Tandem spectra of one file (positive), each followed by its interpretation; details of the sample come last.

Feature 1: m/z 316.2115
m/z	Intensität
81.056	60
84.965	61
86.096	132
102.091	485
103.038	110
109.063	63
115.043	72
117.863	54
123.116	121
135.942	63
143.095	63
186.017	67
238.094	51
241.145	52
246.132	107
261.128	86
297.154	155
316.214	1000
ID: Low-mass fragments fit 123.116 C9H15+, 102.091 C5H12NO+, 86.096 C5H12N+. Possible markers: 86.096 (leucine or isoleucine immonium). No confident formula. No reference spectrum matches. Retention 105 s.

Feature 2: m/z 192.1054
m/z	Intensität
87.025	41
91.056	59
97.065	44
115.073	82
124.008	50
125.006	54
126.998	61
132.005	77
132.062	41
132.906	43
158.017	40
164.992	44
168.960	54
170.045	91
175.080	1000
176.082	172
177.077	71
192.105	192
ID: Ion formula C8H18NO2S+; adduct and structure open. This scan alone may not settle the call. Retention 107 s.

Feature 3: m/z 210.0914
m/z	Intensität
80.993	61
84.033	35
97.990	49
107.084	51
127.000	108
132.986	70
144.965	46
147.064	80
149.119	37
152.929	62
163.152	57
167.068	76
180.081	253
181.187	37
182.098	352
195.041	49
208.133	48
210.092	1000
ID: Best ion formula, uncertain: C14H12NO+. This scan alone may not settle the call. Retention 107 s.

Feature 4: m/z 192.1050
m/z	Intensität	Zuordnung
97.064	191	C6H9O+ (C2H9NOS lost)
110.065	61
115.073	93
124.033	45
127.116	52
131.020	41
132.959	47
138.065	40
151.941	42
161.040	49
171.038	45
174.979	54
175.078	1000	C8H15O2S+ (NH3 lost)
176.080	101
177.074	41
179.053	88
185.020	44
192.106	124	C8H18NO2S+ (precursor)
ID: Best ion formula, uncertain: C8H18NO2S+. Retention 108 s.

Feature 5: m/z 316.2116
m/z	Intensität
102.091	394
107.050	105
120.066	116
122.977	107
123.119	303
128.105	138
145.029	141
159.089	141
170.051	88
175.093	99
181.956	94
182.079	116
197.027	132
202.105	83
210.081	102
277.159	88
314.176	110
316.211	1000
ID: Best ion formula, uncertain: C16H30NO5+. Retention 108 s.

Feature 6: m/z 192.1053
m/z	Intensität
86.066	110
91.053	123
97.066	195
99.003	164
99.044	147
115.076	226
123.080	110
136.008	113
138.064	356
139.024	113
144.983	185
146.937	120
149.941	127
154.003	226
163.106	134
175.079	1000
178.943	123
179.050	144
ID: Best ion formula, uncertain: C8H18NO2S+. This scan alone may not settle the call. Retention 109 s.

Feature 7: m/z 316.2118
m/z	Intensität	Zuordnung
81.069	30
102.091	316	C5H12NO+
117.065	20
123.116	176	C9H15+
124.119	37
128.108	45	C7H14NO+
149.057	16
171.102	34	C9H15O3+
175.034	16
184.169	28	C11H22NO+
217.040	14
226.116	15
228.039	15
259.130	14
271.269	18
276.917	17
277.132	15
316.212	1000	C16H30NO5+ (precursor)
ID: Best ion formula, uncertain: C16H30NO5+. Retention 110 s.
Candidates for C16H29NO5 [M+H]+, with the chance of each: COC(=O)CCC(=O)OCCN1C(C)(C)CC(O)CC1(C)C: 0.22; none of these: 0.78

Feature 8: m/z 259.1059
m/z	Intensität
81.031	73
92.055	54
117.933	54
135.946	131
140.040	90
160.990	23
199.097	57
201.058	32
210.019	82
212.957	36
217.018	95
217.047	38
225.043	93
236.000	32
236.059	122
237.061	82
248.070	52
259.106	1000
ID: Ion formula C12H16N2NaO3+; adduct and structure open. This ion alone may not settle the call. Retention 111 s.

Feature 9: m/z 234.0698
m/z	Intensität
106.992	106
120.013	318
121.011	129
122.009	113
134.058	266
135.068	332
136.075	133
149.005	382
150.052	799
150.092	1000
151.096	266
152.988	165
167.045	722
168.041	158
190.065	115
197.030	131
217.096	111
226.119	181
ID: No confident formula. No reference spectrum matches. Retention 112 s.

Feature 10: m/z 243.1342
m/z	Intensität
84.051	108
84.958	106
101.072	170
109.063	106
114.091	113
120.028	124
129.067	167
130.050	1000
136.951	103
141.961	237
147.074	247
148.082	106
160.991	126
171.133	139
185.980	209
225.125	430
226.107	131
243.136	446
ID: Ion formula C11H19N2O4+; adduct and structure open. Retention 113 s.

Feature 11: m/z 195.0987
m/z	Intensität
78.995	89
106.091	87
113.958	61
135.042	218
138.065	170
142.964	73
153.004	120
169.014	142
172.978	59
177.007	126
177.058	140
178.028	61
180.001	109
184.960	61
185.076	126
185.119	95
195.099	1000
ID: Best ion formula, uncertain: C9H16NaO3+. This scan alone may not settle the call. Retention 113 s.

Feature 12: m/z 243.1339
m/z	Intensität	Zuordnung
83.060	32
84.044	139	C4H6NO+
86.098	31
114.093	71
129.065	167	C5H9N2O2+
130.050	1000	C5H8NO3+
143.000	84
143.999	33
147.073	152
159.968	33
179.961	36
184.972	38
185.987	42
198.112	65	C10H16NO3+ (CH3NO lost)
219.020	72
225.118	34
226.104	125
243.137	152
ID: C11H19N2O4+; most likely C11H18N2O4 as [M+H]+. No structure assigned. Class: Carboxylic acids and derivatives. This scan alone may not settle the call. Retention 114 s.

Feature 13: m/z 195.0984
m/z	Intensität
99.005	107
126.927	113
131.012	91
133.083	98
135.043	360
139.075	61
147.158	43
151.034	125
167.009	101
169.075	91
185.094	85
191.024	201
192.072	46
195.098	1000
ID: Best ion formula, uncertain: C9H16NaO3+. This scan alone may not settle the call. Retention 115 s.

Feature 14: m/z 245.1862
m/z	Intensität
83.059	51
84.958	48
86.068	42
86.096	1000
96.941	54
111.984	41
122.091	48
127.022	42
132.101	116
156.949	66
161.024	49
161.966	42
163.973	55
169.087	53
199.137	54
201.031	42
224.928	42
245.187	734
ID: Low-mass fragments fit 86.096 C5H12N+. Possible markers: 86.096 (leucine or isoleucine immonium). Formula candidates: C12H25N2O3+ 0.11. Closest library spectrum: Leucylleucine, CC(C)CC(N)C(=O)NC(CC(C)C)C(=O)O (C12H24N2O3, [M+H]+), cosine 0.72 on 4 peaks; too weak to name it. Retention 117 s.

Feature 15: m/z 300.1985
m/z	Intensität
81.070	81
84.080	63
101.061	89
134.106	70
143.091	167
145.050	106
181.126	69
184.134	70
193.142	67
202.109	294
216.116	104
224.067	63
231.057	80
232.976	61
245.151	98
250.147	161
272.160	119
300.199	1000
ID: Low-mass fragments fit 81.070 C6H9+. No confident formula. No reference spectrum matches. Retention 119 s.

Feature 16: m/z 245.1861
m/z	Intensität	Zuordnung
86.096	1000	C5H12N+
87.100	93
99.080	42	C6H11O+
109.064	33
124.086	57
132.102	128	C6H14NO2+
157.081	37
159.965	44
177.037	46
185.017	33
186.990	50
199.178	63
201.989	47
203.970	41
208.050	30
224.046	28
229.064	37
245.187	691	C12H25N2O3+ (precursor)
ID: Tentatively Leucylleucine, CC(C)CC(N)C(=O)NC(CC(C)C)C(=O)O or a related isomer (C12H24N2O3, [M+H]+). Class: Carboxylic acids and derivatives. This scan alone may not settle the call. Retention 119 s.
Candidates for C12H24N2O3 [M+H]+, with the chance of each: Leucylleucine, CC(C)CC(N)C(=O)NC(CC(C)C)C(=O)O: 0.24; H-Leu-Ile-OH, CCC(C)C(NC(=O)C(N)CC(C)C)C(=O)O: 0.09; H-Ile-Leu-OH, CCC(C)C(N)C(=O)NC(CC(C)C)C(=O)O: 0.04; none of these: 0.63

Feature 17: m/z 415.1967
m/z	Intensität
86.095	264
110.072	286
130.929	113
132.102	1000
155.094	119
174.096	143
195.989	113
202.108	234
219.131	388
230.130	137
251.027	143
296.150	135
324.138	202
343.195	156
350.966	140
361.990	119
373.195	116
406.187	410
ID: Low-mass fragments fit 132.102 C6H14NO2+. No confident formula. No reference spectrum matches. Retention 127 s.

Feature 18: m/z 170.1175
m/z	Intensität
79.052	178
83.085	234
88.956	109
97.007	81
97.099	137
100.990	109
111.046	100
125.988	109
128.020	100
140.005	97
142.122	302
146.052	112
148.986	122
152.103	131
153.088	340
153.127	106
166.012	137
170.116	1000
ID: Best ion formula, uncertain: C9H16NO2+. Retention 129 s.

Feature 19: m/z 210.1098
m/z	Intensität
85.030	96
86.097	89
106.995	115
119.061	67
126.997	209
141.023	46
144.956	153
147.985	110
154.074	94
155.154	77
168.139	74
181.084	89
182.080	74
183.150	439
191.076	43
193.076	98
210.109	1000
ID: Best ion formula, uncertain: C9H17NNaO3+. This scan alone may not settle the call. Retention 129 s.

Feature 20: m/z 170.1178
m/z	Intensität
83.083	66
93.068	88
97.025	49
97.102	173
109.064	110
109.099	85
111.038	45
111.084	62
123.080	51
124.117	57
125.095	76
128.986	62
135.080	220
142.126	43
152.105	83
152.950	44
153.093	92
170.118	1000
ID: Ion formula C9H16NO2+; adduct and structure open. Retention 130 s.

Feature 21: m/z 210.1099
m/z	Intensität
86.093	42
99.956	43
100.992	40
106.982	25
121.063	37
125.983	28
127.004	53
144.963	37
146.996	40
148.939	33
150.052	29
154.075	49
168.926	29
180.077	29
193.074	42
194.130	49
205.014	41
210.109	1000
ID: Best ion formula, uncertain: C9H17NNaO3+. This scan alone may not settle the call. Retention 131 s.

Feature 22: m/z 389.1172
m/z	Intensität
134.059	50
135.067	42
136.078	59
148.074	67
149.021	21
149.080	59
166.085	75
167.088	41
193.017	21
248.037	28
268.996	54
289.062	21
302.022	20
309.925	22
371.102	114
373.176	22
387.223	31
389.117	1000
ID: C19H21N2O5S+; most likely C19H20N2O5S as [M+H]+. No structure assigned. Retention 134 s.

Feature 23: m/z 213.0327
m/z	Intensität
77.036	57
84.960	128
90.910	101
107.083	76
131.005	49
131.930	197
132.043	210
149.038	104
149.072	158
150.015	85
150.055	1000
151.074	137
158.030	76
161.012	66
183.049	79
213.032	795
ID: Likely Zonisamide, NS(=O)(=O)Cc1noc2ccccc12 (C8H8N2O3S, [M+H]+). Retention 134 s.

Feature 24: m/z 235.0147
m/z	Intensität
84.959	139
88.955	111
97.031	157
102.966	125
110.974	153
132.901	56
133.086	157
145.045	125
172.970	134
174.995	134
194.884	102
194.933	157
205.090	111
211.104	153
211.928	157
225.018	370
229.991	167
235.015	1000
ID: Ion formula C8H8N2NaO3S+; adduct and structure open. This ion alone may not settle the call. Much of the strong signal is not assigned to this ion. Retention 135 s.

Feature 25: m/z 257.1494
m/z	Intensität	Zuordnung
83.057	68
83.087	113
92.029	100
111.077	122
128.107	111	C7H14NO+
129.067	229
130.050	1000	C5H8NO3+
143.089	72
147.078	216
166.039	83
167.051	74
198.051	65
211.144	76	C11H19N2O2+ (CH2O2 lost)
214.034	67
234.917	68
235.092	85
240.124	126
257.150	793	C12H21N2O4+ (precursor)
ID: C12H21N2O4+; most likely C12H20N2O4 as [M+H]+. No structure assigned. Class: Carboxylic acids and derivatives. Retention 141 s.

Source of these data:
Source: Homo sapiens
Instrument: maXis 4G
Preparation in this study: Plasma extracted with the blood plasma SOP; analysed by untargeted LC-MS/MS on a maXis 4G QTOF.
Material: blood plasma
Clinical group: liver cirrhosis
Dataset: Nobel twin study blood plasma
Accession: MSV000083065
